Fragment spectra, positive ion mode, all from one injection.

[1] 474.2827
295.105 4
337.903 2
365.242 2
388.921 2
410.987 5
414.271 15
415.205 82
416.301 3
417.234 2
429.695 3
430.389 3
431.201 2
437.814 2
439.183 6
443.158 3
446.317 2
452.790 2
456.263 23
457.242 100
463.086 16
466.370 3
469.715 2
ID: Tentative composition C27H40NO6+. Much of the strong signal is not assigned to this ion. Eluted at 3.9 min.

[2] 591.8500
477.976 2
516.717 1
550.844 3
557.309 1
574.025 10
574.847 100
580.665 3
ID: Likely inorganic or metal-containing ion. (p = 0.65). Eluted at 5.9 min.

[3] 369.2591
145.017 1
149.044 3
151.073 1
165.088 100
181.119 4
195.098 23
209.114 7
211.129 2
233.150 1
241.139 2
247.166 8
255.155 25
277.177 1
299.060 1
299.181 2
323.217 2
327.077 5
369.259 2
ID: Ranked ion formulas (unconfirmed): C19H38NaO5+ (score 0.23, explains 77%). Eluted at 6.8 min.

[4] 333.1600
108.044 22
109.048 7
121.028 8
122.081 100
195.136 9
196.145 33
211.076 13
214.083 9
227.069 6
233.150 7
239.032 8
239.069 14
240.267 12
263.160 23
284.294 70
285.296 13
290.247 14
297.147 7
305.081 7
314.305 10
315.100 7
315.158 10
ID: Small ions: 122.081 C4H12NO3+, 108.044 C6H6NO+. Eluted at 7.5 min.

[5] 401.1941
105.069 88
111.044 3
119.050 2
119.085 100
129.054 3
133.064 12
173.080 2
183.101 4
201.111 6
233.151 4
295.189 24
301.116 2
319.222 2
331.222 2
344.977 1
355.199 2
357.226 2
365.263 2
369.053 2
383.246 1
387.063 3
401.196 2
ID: [M+H]+ of C23H28O6; a weak lead is CCc1ccc(C2OC3COC(c4ccc(C)cc4)OC3C(C(O)CO)O2)cc1 or something close to it. (p = 0.50). Eluted at 10.1 min.
Annotated peaks: 105.069 C8H9+; 119.085 C9H11+; 133.064 C9H9O+; 183.101 C10H15O3+; 201.111 C10H17O4+; 401.196 precursor
Possible structures for C23H28O6 [M+H]+ (probability): CCc1ccc(C2OC3COC(c4ccc(C)cc4)OC3C(C(O)CO)O2)cc1, p=18%; CCc1ccc(C2OCC3OC(c4ccc(C)cc4)OC(C(O)CO)C3O2)cc1, p=13%; Cc1ccc(C2OCC3OC(c4ccc(C)c(C)c4)OC(C(O)CO)C3O2)cc1, p=10%; Cc1ccc(C2OC3COC(c4ccc(C)c(C)c4)OC3C(C(O)CO)O2)cc1, p=6%; none of these, p=53%

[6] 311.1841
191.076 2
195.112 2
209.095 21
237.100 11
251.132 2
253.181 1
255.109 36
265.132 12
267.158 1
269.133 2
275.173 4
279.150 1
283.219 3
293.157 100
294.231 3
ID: Tentative composition C17H27O5+. A better scan would help confirm this. Much of the strong signal is not assigned to this ion. Eluted at 10.2 min.

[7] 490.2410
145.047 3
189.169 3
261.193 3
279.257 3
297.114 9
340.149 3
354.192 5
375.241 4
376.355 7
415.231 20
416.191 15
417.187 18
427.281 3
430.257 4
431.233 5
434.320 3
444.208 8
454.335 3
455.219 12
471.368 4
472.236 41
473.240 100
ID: Tentative composition C26H36NO8+. (p = 0.55). Eluted at 10.5 min.
Annotated peaks: 417.187 C23H29O7+ loss of C3H7NO; 473.240 C26H35NO7+•

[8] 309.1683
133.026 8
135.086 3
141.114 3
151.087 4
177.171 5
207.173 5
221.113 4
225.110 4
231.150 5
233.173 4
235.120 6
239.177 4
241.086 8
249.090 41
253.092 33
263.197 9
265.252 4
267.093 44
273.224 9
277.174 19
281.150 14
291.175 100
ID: Tentative composition C17H25O5+. This spectrum alone may not be enough to confirm it. Much of the strong signal is not assigned to this ion. Eluted at 13.0 min.

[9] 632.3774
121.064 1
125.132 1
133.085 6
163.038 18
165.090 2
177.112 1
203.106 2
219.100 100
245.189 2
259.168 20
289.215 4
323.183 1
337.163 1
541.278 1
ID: Small ions: 133.085 C6H13O3+. Ranked ion formulas (unconfirmed): C35H54NO9+ (score 0.32, explains 97%). Eluted at 14.1 min.

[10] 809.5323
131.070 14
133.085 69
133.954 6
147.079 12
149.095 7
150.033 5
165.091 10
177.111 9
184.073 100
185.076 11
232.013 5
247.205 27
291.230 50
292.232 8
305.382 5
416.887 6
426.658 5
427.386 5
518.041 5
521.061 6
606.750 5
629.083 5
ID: Small ions: 165.091 C10H13O2+, 133.085 C6H13O3+, 131.070 C6H11O3+. Often a marker: 133.085 (polyethylene glycol unit); isomers are possible. Eluted at 15.0 min.

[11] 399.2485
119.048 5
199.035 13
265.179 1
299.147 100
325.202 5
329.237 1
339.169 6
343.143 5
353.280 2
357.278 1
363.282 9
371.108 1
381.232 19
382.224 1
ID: The ion is C18H40O7P+. A better scan would help confirm this. Much of the strong signal is not assigned to this ion. Eluted at 15.1 min.

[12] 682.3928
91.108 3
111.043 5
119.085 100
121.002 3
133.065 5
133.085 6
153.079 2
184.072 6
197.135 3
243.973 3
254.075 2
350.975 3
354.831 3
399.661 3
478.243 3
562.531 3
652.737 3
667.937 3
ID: Small ions: 133.085 C6H13O3+, 119.085 C9H11+. Eluted at 16.9 min.

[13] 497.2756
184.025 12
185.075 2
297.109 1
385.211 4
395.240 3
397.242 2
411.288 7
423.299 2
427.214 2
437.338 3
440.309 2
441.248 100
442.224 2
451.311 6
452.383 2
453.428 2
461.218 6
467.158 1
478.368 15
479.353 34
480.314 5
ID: The ion is C28H43NaO4P+. This ion alone may not settle the call. Much of the strong signal is not assigned to this ion. Eluted at 19.2 min.

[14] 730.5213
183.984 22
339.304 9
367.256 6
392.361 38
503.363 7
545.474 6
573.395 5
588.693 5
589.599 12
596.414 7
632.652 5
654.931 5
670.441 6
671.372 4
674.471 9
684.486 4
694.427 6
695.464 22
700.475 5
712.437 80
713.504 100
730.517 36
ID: Tentative composition C43H72NO8+. A better scan would help confirm this. Much of the strong signal is not assigned to this ion. Eluted at 19.9 min.

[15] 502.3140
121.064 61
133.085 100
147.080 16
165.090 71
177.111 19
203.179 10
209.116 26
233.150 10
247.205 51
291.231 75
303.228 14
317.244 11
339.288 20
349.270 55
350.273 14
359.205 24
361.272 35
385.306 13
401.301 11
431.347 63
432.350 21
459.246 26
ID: [M+NH4]+ of C29H40O6; a weak lead is CCCc1ccc(C2OC(C(O)CO)C3OC(c4ccc(CCC)cc4)OC(CCC)C3O2)cc1 or something close to it. This spectrum alone may not be enough to confirm it. (p = 0.52). Eluted at 21.2 min.
Annotated peaks: 121.064 C8H9O+; 147.080 C10H11O+; 165.090 C10H13O2+; 203.179 C15H23+; 209.116 C12H17O3+; 247.205 C17H27O+; 291.231 C19H31O2+; 339.288 C21H39O3+; 361.272 C23H37O3+
Possible structures for C29H40O6 [M+NH4]+ (probability): CCCc1ccc(C2OC(C(O)CO)C3OC(c4ccc(CCC)cc4)OC(CCC)C3O2)cc1, p=47%; none of these, p=53%

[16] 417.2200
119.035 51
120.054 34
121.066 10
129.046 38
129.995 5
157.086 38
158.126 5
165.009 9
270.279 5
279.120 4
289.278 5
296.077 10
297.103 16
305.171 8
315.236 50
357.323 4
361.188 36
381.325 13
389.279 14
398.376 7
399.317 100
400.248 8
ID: Small ions: 157.086 C8H13O3+, 119.035 C5H3N4+. Eluted at 21.5 min.

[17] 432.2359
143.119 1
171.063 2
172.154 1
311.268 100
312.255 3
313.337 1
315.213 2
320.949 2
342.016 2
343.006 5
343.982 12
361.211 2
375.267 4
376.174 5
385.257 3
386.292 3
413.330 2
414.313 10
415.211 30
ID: Mass differences fit NH3 to 415.211. Ranked ion formulas (unconfirmed): C21H36N3NaO3P+ (score 0.09, explains 48%). Eluted at 24.1 min.

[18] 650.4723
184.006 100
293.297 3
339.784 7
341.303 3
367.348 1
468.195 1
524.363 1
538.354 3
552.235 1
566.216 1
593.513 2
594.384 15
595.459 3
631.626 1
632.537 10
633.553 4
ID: Tentative composition C34H69NO8P+. (p = 0.75). Eluted at 28.7 min.

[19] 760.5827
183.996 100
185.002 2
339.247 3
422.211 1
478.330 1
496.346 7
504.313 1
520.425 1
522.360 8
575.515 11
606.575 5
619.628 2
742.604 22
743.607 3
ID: Tentative composition C42H83NO8P+. A better scan would help confirm this. Eluted at 29.0 min.

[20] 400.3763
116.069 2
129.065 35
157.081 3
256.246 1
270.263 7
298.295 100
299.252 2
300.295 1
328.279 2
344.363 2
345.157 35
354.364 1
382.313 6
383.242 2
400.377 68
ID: Tentative composition C24H50NO3+. A better scan would help confirm this. Much of the strong signal is not assigned to this ion. Eluted at 29.4 min.

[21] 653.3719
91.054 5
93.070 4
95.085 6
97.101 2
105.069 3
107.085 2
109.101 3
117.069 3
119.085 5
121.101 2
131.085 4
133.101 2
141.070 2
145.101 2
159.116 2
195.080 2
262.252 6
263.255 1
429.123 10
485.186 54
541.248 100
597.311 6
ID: Small ions: 95.085 C7H11+. Ranked ion formulas (unconfirmed): C32H53N4O10+ (score 0.08, explains 100%). Eluted at 30.2 min.

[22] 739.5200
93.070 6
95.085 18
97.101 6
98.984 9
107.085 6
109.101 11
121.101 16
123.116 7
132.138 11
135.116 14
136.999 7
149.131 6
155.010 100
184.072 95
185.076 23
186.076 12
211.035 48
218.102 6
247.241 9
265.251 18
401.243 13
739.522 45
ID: Small ions: 149.131 C11H17+, 135.116 C10H15+, 132.138 C7H18NO+, 123.116 C9H15+, 121.101 C9H13+, 109.101 C8H13+, 107.085 C8H11+, 97.101 C7H13+, 95.085 C7H11+, 93.070 C7H9+. Ranked ion formulas (unconfirmed): C37H76N2O10P+ (score 0.09, explains 96%). Eluted at 30.9 min.

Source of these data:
Organism: Homo sapiens
Acquired on: LTQ Orbitrap Velos
Preparation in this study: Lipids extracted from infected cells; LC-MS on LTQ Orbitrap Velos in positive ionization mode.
Dose: MOI 5
Material: cells
Time: 72 h post-infection
Treatment: icSARS-CoV infection
Method: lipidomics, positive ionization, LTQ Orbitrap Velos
Strain: 2B4
Dataset: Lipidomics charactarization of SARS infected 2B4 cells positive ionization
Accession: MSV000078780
